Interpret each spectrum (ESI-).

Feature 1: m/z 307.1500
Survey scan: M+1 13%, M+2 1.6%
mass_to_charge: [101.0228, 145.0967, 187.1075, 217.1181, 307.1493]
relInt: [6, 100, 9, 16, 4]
assignment: ["C4H5O3-", "C6H13N2O2- (piece *NCCCCC(N)C(=O)O)", "C8H15N2O3- (piece *C(=O)CNCCCCC(N)C(=O)O)", "C9H17N2O4- (piece *C(O)C(=O)CNCCCCC(N)C(=O)O)", "precursor"]
-> [M-H]- of C12H24N2O7, probably fructosyl-lysine, NC(CCCCNCC(=O)C(O)C(O)C(O)CO)C(=O)O. Likely class: Carboxylic acids and derivatives. Estimated probability 0.85. Retention 602 s. Collision energy 30.
Ranked candidates for C12H24N2O7 [M-H]-: 85% fructosyl-lysine, NC(CCCCNCC(=O)C(O)C(O)C(O)CO)C(=O)O; 15% other

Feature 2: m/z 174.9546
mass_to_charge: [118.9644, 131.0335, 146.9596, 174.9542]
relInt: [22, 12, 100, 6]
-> Likely inorganic or metal-containing ion. This scan alone may not settle the call. Estimated probability 0.78. Retention 604 s. Collision energy 30.

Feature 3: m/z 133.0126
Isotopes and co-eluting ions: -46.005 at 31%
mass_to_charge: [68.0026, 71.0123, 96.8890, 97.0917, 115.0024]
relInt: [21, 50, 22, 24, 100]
assignment: [null, "C3H3O2- (loss of CH2O3)", null, null, "C4H3O4- (loss of H2O)"]
-> Tentative composition C4H5O5-. Estimated probability 0.64. Retention 605 s. Collision energy 30.

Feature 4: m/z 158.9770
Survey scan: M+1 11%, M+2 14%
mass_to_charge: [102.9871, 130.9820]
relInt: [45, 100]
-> Probably not a sample metabolite as such: magnesium adduct ion, MgC3H3O6-. Estimated probability 0.86. Retention 606 s. Collision energy 30.

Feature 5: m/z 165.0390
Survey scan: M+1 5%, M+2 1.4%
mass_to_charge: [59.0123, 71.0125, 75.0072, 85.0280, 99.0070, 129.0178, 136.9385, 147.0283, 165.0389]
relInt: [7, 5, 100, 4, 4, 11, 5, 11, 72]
assignment: ["C2H3O2- acetate or sugar cross-ring ion", "C3H3O2- (loss of C2H6O4)", "C2H3O3- (loss of C3H6O3)", "C4H5O2- (loss of CH4O4)", "C4H3O3- (loss of CH6O3)", "C5H5O4- (loss of 2 H2O)", null, "C5H7O5- (loss of H2O)", "precursor"]
-> [M-H]- of C5H10O6, probably Xylonic acid, O=C(O)C(O)C(O)C(O)CO. Likely class: Organooxygen compounds. Estimated probability 0.78. Retention 606 s. Collision energy 30.
Ranked candidates for C5H10O6 [M-H]-: 78% Xylonic acid, O=C(O)C(O)C(O)C(O)CO; 22% other

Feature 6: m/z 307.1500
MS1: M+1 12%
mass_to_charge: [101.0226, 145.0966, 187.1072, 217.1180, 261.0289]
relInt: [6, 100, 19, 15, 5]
assignment: ["C4H5O3-", "C6H13N2O2- (piece *NCCCCC(N)C(=O)O)", "C8H15N2O3- (piece *C(=O)CNCCCCC(N)C(=O)O)", "C9H17N2O4- (piece *C(O)C(=O)CNCCCCC(N)C(=O)O)", null]
-> [M-H]- of C12H24N2O7, probably fructosyl-lysine, NC(CCCCNCC(=O)C(O)C(O)C(O)CO)C(=O)O. Likely class: Carboxylic acids and derivatives. Estimated probability 0.85. Retention 608 s. Collision energy 30.
Ranked candidates for C12H24N2O7 [M-H]-: 85% fructosyl-lysine, NC(CCCCNCC(=O)C(O)C(O)C(O)CO)C(=O)O; 15% other

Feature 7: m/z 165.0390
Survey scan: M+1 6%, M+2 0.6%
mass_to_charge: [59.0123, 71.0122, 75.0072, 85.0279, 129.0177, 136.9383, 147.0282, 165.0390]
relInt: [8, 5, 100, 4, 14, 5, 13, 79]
assignment: ["C2H3O2- acetate or sugar cross-ring ion", "C3H3O2- (loss of C2H6O4)", "C2H3O3- (loss of C3H6O3)", "C4H5O2- (loss of CH4O4)", "C5H5O4- (loss of 2 H2O)", null, "C5H7O5- (loss of H2O)", "precursor"]
-> [M-H]- of C5H10O6, probably Xylonic acid, O=C(O)C(O)C(O)C(O)CO. Likely class: Organooxygen compounds. Estimated probability 0.78. Retention 609 s. Collision energy 30.
Ranked candidates for C5H10O6 [M-H]-: 78% Xylonic acid, O=C(O)C(O)C(O)C(O)CO; 22% other

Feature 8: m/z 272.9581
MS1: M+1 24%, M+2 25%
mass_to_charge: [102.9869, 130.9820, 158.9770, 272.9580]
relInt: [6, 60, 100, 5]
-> Likely inorganic or metal-containing ion. Estimated probability 0.80. Retention 610 s. Collision energy 30.

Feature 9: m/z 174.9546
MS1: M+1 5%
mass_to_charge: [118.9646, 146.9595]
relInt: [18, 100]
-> Likely inorganic or metal-containing ion. This scan alone may not settle the call. Estimated probability 0.78. Retention 611 s. Collision energy 30.

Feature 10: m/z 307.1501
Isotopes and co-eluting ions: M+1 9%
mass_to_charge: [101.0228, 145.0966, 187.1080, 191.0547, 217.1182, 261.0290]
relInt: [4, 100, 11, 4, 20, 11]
assignment: ["C4H5O3-", "C6H13N2O2- (piece *NCCCCC(N)C(=O)O)", "C8H15N2O3- (piece *C(=O)CNCCCCC(N)C(=O)O)", "C7H11O6-", "C9H17N2O4- (piece *C(O)C(=O)CNCCCCC(N)C(=O)O)", null]
-> [M-H]- of C12H24N2O7, probably fructosyl-lysine, NC(CCCCNCC(=O)C(O)C(O)C(O)CO)C(=O)O. Likely class: Carboxylic acids and derivatives. Estimated probability 0.84. Retention 612 s. Collision energy 30.
Ranked candidates for C12H24N2O7 [M-H]-: 84% fructosyl-lysine, NC(CCCCNCC(=O)C(O)C(O)C(O)CO)C(=O)O; 16% other

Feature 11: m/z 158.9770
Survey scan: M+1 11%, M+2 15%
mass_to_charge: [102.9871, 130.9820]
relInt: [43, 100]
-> Probably not a sample metabolite as such: magnesium adduct ion, MgC3H3O6-. Estimated probability 0.86. Retention 612 s. Collision energy 30.

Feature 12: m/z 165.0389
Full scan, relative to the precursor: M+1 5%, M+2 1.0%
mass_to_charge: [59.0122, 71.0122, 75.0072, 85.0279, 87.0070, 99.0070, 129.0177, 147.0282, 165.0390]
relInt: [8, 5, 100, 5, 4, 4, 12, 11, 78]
assignment: ["C2H3O2- acetate or sugar cross-ring ion", "C3H3O2- (loss of C2H6O4)", "C2H3O3- (loss of C3H6O3)", "C4H5O2- (loss of CH4O4)", "C3H3O3- (loss of C2H6O3)", "C4H3O3- (loss of CH6O3)", "C5H5O4- (loss of 2 H2O)", "C5H7O5- (loss of H2O)", "precursor"]
-> [M-H]- of C5H10O6, probably Xylonic acid, O=C(O)C(O)C(O)C(O)CO. Likely class: Organooxygen compounds. Estimated probability 0.78. Retention 612 s. Collision energy 30.
Ranked candidates for C5H10O6 [M-H]-: 78% Xylonic acid, O=C(O)C(O)C(O)C(O)CO; 22% other

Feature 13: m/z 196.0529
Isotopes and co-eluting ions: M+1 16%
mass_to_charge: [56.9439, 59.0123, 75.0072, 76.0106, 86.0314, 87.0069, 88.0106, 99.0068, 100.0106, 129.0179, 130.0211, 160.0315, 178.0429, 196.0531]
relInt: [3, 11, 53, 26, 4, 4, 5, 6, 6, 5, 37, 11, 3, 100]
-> Composition C6H11O7-; not identified further. The selected precursor is its M+1 isotope peak. Retention 613 s. Collision energy 30.

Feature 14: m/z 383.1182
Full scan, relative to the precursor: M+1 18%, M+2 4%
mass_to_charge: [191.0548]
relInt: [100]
assignment: ["C7H11O6-"]
-> Tentative composition C14H23O12-. Estimated probability 0.53. Retention 614 s. Collision energy 30.

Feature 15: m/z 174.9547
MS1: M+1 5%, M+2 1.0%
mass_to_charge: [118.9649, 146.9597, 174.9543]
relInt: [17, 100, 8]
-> Likely inorganic or metal-containing ion. This scan alone may not settle the call. Estimated probability 0.78. Retention 614 s. Collision energy 30.

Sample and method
Organism or sample type: Homo sapiens
Instrument: Thermo Q Exactive Plus Orbitrap
Sample metadata: material: jejunum lumen supernatant; time: time point 13; method: HILIC, negative mode; factor: Time point 13
Study: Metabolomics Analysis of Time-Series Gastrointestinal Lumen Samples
